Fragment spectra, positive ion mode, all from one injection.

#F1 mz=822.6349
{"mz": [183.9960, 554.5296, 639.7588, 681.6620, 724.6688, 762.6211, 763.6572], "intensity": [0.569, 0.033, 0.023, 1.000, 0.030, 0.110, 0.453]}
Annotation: Best ion formula, uncertain: C48H89NO7P+. A better scan would help confirm this. RT = 60.7 min

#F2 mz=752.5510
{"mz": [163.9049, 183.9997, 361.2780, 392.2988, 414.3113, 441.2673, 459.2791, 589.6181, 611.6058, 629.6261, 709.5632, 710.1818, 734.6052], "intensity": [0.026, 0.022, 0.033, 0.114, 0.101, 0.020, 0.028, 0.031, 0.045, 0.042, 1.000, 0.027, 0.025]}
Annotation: Composition C41H80NNaO7P+; not identified further. This ion alone may not settle the call. Much of the strong signal is not assigned to this ion. RT = 60.9 min

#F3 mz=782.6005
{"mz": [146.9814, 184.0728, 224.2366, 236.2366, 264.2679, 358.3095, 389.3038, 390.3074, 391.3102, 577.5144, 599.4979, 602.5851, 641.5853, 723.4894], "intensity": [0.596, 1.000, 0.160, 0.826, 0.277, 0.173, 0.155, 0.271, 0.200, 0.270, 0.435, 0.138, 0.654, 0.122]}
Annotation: Best ion formula, uncertain: C45H85NO7P+. Confidence 0.84. RT = 60.9 min.
Peak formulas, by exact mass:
- 641.5853 C43H77O3+ loss of C2H8NO4P
- 602.5851 C40H76NO2+ loss of C5H9O5P
- 389.3038 C25H41O3+
- 358.3095 C24H40NO+
- 264.2679 C18H34N+
- 236.2366 C16H30N+
- 224.2366 C15H30N+
- 184.0728 C5H15NO4P+

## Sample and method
Organism: Homo sapiens
Instrument: LTQ Orbitrap Velos
Method: lipidomics, positive mode
Treatment: MERS-CoV delta16 mutant infection
Time: 3 hours
Material: Calu-3 2B4 cells
Data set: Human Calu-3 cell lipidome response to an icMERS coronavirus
